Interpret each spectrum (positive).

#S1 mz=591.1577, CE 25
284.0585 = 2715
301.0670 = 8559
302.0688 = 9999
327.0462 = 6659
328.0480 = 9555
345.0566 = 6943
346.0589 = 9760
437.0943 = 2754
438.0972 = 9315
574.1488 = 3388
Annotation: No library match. No confident formula.

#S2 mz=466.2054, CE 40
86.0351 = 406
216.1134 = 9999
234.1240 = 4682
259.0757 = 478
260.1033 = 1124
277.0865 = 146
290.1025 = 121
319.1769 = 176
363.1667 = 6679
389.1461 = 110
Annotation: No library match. No confident formula.

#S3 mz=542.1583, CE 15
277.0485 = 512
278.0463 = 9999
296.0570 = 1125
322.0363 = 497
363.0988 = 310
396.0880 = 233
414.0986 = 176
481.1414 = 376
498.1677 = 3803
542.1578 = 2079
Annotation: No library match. No confident formula. Losses from the precursor: CO2 to 498.1677.

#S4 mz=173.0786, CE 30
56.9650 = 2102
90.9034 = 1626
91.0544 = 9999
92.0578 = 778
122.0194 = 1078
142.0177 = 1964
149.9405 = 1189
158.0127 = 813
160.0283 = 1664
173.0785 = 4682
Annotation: Tentative composition C6H14NaO4+. The call may need more than this one scan. Much of the strong signal is not assigned to this ion.

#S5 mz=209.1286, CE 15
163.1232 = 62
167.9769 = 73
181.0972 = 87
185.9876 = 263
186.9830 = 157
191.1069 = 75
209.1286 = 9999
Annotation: Tentative composition C11H17N2O2+.

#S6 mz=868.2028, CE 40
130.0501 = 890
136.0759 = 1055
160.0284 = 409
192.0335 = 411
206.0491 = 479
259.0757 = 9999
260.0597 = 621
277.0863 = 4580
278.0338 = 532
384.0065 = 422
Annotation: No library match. No confident formula. Small ions: 136.0759 C8H10NO+, 130.0501 C5H8NO3+.

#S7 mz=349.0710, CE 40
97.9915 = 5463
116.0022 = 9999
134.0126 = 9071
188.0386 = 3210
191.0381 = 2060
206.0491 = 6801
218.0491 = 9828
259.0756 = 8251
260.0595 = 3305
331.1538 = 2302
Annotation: Probably not a sample metabolite as such: calcium adduct ion, CaC14H17N2O6+.

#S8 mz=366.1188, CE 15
190.0864 = 9999 <C11H12NO2+>
190.1228 = 230
366.1190 = 3091 <C17H20NO8+ (precursor)>
Annotation: C17H20NO8+; most likely C17H19NO8 as [M+H]+. No structure assigned.

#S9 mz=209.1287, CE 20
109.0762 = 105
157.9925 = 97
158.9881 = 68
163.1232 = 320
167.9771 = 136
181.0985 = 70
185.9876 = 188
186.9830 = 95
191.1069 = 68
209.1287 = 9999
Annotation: Tentative composition C11H17N2O2+.

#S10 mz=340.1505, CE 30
114.0664 = 777 <C4H8N3O+>
146.0603 = 9999 <C9H8NO+>
146.0967 = 996 <C10H12N+>
163.0869 = 4589 <C9H11N2O+>
165.0546 = 1504 <C9H9O3+>
175.0869 = 9267 <C10H11N2O+>
205.0974 = 1241 <C11H13N2O2+>
215.1183 = 818 <C13H15N2O+>
279.1346 = 908 <C14H19N2O4+ (CH3NO2 lost)>
340.1526 = 835 <C15H22N3O6+ (precursor)>
Annotation: Tentative composition C15H22N3O6+.

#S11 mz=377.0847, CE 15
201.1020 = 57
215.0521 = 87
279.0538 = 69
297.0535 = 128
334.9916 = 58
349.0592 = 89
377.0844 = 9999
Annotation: Tentative composition C16H18NaO9+. This scan alone may not settle the call.

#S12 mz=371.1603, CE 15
89.0598 = 94
133.0861 = 107
139.0391 = 428 <C7H7O3+>
166.0864 = 405 <C9H12NO2+>
177.1023 = 109 <C10H13N2O+>
195.1128 = 61 <C10H15N2O2+>
206.0813 = 1411 <C11H12NO3+>
291.0864 = 191
343.0592 = 84
371.1603 = 9999 <C20H23N2O5+ (precursor)>
Annotation: Tentative composition C20H23N2O5+.

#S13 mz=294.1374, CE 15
77.0058 = 4570 <C2H5OS+>
88.0394 = 220
94.0324 = 9999 <C2H8NOS+>
180.0115 = 137
248.0918 = 149
258.1159 = 167
271.0492 = 411
276.0511 = 328
289.0595 = 121
294.1348 = 1241 <C12H24NO5S+ (precursor)>
Annotation: Tentative composition C12H24NO5S+.

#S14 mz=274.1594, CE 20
105.0701 = 1012 <C8H9+>
196.1123 = 9999 <C14H14N+ (C6H6 lost)>
223.9044 = 866
230.0475 = 895
232.0269 = 2242
232.9285 = 939
233.0111 = 2086
234.0213 = 621
251.8989 = 825
274.1593 = 9013 <C20H20N+ (precursor)>
Annotation: C20H20N+; most likely C20H19N as [M+H]+. No structure assigned. This scan alone may not settle the call.
Candidates for C20H19N [M+H]+, with the chance of each: N-phenyl-2-(1-phenylethyl)aniline, CC(c1ccccc1)c1ccccc1Nc1ccccc1: 0.36 | CC(c1ccccc1)c1cccc(-c2ccccc2)c1N (in silico): 0.07 | none of these: 0.57

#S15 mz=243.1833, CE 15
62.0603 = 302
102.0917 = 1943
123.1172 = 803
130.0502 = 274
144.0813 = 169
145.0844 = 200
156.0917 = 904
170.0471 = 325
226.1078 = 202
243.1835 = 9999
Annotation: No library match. No confident formula. Small ions: 123.1172 C9H15+, 102.0917 C5H12NO+, 62.0603 C2H8NO+.

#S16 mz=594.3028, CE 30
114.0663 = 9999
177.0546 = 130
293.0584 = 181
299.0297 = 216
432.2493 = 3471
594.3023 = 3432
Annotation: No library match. Ranked ion formulas (unconfirmed): C29H44N3O10+ (score 0.36, explains 100%). Losses from the precursor: C6H10O5 to 432.2493. Small ions: 114.0663 C4H8N3O+.

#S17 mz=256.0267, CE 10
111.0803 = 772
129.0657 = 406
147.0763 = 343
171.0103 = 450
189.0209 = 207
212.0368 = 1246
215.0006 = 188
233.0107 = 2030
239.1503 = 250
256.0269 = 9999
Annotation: Probably not a sample metabolite as such: iron adduct ion, FeC9H14NO4+.

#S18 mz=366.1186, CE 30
190.0865 = 9999 <C11H12NO2+>
190.1228 = 671 <C12H16NO+>
Annotation: C17H20NO8+; most likely C17H19NO8 as [M+H]+. No structure assigned.

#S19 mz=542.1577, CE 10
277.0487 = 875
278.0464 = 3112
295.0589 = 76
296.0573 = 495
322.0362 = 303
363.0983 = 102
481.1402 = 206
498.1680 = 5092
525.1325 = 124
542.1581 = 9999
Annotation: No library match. Ranked ion formulas (unconfirmed): C24H29N3NaO8S+ (score 0.10, explains 100%). Losses from the precursor: CO2 to 498.1680.

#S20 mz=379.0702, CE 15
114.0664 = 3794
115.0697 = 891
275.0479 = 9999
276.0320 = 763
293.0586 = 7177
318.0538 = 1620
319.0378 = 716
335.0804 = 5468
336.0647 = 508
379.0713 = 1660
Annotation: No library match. No confident formula. Losses from the precursor: CO2 to 335.0804. Small ions: 114.0664 C4H8N3O+.

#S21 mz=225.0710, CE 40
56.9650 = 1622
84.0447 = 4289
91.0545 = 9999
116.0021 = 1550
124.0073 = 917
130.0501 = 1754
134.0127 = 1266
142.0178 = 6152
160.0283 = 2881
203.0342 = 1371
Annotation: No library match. No confident formula. Small ions: 91.0545 C7H7+, 84.0447 C4H6NO+. Possible markers: 91.0545 (benzyl or tropylium), 84.0447 (glutamate or glutamine fragment).

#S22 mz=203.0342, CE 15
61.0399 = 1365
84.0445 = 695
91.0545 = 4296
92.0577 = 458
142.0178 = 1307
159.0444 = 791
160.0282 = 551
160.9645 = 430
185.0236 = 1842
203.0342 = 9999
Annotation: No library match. No confident formula. Losses from the precursor: H2O to 185.0236, HNCO to 160.0282, CO2 to 159.0444. Small ions: 84.0445 C4H6NO+. Possible markers: 84.0445 (glutamate or glutamine fragment).

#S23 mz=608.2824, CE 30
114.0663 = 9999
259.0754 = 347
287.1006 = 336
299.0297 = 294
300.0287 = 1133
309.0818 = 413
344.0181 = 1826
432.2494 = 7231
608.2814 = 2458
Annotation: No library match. No confident formula. Losses from the precursor: C6H8O6 to 432.2494. Small ions: 114.0663 C4H8N3O+.

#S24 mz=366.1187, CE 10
190.0865 = 6596 <C11H12NO2+>
190.1229 = 107
276.0502 = 90
281.0411 = 162
325.0502 = 126
343.0611 = 107
366.1190 = 9999 <C17H20NO8+ (precursor)>
Annotation: Tentative composition C17H20NO8+.

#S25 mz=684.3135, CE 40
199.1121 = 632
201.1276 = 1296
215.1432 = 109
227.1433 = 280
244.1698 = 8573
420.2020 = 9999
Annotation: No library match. Ranked ion formulas (unconfirmed): C35H46N3O11+ (score 0.22, explains 100%).

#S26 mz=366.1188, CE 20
190.0865 = 9999 <C11H12NO2+>
190.1229 = 288
366.1193 = 676 <C17H20NO8+ (precursor)>
Annotation: C17H20NO8+; most likely C17H19NO8 as [M+H]+. No structure assigned.

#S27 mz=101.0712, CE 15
56.0497 = 934 <C3H6N+ (CH3NO lost)>
56.9650 = 550
59.9407 = 438
61.0399 = 1150
68.0079 = 306
77.0130 = 707
84.0447 = 9999 <C4H6NO+ (NH3 lost)>
86.0183 = 1033
98.0240 = 891
98.9869 = 346
Annotation: C4H9N2O+; most likely C4H8N2O as [M+H]+. No structure assigned.

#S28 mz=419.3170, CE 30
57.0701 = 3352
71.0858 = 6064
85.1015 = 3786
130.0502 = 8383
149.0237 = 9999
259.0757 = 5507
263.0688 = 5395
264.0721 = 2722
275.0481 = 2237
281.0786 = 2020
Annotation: Composition C26H43O4+; not identified further. This scan alone may not settle the call. Much of the strong signal is not assigned to this ion.

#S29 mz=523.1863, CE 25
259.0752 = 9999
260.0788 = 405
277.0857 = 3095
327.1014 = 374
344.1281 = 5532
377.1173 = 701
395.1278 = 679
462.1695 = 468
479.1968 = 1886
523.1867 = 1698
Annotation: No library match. Ranked ion formulas (unconfirmed): C23H31N4O8S+ (score 0.15, explains 92%). Losses from the precursor: CO2 to 479.1968.

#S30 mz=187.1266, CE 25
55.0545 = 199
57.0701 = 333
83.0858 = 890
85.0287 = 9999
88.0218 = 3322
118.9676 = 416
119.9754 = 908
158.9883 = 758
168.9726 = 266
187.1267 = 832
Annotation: Tentative composition C9H19N2S+. The call may need more than this one scan. Much of the strong signal is not assigned to this ion.

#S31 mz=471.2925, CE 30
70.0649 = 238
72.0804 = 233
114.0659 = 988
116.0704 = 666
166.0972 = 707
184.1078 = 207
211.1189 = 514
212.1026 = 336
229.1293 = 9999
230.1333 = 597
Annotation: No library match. No confident formula. Small ions: 116.0704 C5H10NO2+, 114.0659 C4H8N3O+.

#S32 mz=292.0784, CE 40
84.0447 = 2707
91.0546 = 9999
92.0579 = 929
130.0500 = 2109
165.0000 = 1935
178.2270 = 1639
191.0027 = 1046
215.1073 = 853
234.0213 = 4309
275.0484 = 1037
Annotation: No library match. No confident formula. Small ions: 130.0500 C5H8NO3+, 91.0546 C7H7+, 84.0447 C4H6NO+. Possible markers: 91.0546 (benzyl or tropylium), 84.0447 (glutamate or glutamine fragment).

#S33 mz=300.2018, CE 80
56.9649 = 9999
57.0336 = 4548 <C3H5O+>
84.0807 = 1717
85.0286 = 9438 <C4H5O2+>
89.0599 = 5546 <C4H9O2+>
91.0544 = 8456 <C7H7+>
95.0490 = 1506 <C6H7O+>
116.9663 = 2795
142.0175 = 2583
160.0281 = 2846
Annotation: Composition C12H30NO7+; not identified further. Class: Organooxygen compounds. This scan alone may not settle the call.

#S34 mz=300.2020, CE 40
56.9650 = 407
85.0287 = 422 <C4H5O2+>
89.0600 = 9999 <C4H9O2+ from *CCOCCO>
91.0544 = 514 <C7H7+>
133.0862 = 1355 <C6H13O3+ from *CCOCCOCCO>
142.0178 = 1451
160.0284 = 1703
192.0334 = 1449
199.0756 = 850
259.0754 = 629
Annotation: Likely Hexaethylene glycol, OCCOCCOCCOCCOCCOCCO (C12H26O7, [M+NH4]+). Class: Organooxygen compounds. This scan alone may not settle the call.
Candidates for C12H26O7 [M+NH4]+, with the chance of each: Hexaethylene glycol, OCCOCCOCCOCCOCCOCCO: 0.76 | none of these: 0.24

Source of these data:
Organism listed for the study: Homo sapiens
Study: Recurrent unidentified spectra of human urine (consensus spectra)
